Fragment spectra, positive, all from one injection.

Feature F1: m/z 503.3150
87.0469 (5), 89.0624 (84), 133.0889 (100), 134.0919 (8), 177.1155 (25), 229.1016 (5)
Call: Ion formula C22H47O12+; adduct and structure open. This scan alone may not settle the call. Some main peaks are unassigned, so the spectrum may be mixed. Elutes at 3.2 min.

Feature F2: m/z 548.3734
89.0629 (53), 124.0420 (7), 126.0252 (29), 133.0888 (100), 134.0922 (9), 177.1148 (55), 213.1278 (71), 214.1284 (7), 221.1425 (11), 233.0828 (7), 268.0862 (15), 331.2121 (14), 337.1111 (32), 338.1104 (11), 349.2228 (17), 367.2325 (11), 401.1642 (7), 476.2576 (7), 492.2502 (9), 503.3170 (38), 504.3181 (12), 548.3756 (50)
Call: Ion formula probably C24H54NO12+. This scan alone may not settle the call. Elutes at 3.2 min.
Peak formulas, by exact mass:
  233.0828 C13H13O4+
  213.1278 C15H17O+
  177.1148 C8H17O4+
  133.0888 C6H13O3+

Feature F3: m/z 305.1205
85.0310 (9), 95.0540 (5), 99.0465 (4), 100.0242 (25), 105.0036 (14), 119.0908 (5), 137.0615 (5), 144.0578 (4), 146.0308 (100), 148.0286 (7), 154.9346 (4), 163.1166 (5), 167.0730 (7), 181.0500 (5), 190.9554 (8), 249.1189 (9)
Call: Ion formula probably C12H21N2O5S+. This scan alone may not settle the call. Elutes at 3.3 min.

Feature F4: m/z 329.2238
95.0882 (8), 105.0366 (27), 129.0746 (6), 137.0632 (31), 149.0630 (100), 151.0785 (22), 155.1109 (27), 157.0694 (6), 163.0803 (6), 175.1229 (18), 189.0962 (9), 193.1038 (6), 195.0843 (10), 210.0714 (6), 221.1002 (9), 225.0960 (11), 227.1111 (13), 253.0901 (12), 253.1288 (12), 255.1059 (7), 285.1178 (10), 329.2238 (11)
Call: Ion formula probably C15H29N4O4+. This scan alone may not settle the call. Some main peaks are unassigned, so the spectrum may be mixed. Elutes at 3.3 min.

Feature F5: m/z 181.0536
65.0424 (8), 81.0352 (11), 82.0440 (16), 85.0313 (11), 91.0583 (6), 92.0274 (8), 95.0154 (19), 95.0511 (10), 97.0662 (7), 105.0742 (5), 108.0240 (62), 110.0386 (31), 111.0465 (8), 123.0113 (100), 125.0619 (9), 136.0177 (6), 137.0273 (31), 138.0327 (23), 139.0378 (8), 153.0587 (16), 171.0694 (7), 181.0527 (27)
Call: Likely calcium adduct ion: CaC6H11N3O+. Elutes at 3.3 min.

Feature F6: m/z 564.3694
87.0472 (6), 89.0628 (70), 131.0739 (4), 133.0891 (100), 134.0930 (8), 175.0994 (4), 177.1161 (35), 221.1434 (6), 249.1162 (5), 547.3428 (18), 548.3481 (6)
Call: Ion formula C24H54NO13+; adduct and structure open. This scan alone may not settle the call. Elutes at 3.3 min.
Peak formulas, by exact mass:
  547.3428 C24H51O13+ (loss of NH3)
  249.1162 C14H17O4+
  175.0994 C8H15O4+

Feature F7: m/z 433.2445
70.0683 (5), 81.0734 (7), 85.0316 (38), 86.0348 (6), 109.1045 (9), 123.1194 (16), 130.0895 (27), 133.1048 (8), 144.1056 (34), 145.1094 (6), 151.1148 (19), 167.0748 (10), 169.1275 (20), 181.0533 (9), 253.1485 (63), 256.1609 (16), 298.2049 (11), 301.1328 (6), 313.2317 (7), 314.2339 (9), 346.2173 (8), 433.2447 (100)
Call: Ion formula probably C20H37N2O6S+. This scan alone may not settle the call. Elutes at 3.3 min.
Peak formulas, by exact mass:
  433.2447 C20H37N2O6S+ (precursor)
  314.2339 C17H32NO4+
  313.2317 C17H33N2OS+
  298.2049 C16H28NO4+
  253.1485 C11H25O4S+
  181.0533 C6H13O4S+
  167.0748 C6H15O3S+
  151.1148 C10H15O+
  133.1048 C7H17S+
  123.1194 C9H15+

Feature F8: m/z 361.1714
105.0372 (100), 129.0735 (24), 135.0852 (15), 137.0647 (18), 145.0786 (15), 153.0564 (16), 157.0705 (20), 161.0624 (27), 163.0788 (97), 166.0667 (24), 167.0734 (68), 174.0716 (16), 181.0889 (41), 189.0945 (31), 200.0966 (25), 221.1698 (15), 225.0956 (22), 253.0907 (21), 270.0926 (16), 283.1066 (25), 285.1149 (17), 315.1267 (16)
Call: Tentative formulas, best first: C18H25N4O2S+ (score 0.09, explains 96%). Elutes at 3.3 min.

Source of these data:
Organism or sample type: Homo sapiens
Acquired on: maXis
Preparation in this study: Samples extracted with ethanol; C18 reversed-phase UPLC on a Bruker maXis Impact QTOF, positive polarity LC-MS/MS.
Method: C18 RP-UPLC maXis Impact positive mode
Clinical group: healthy late preterm infant
Material: feces
Tags: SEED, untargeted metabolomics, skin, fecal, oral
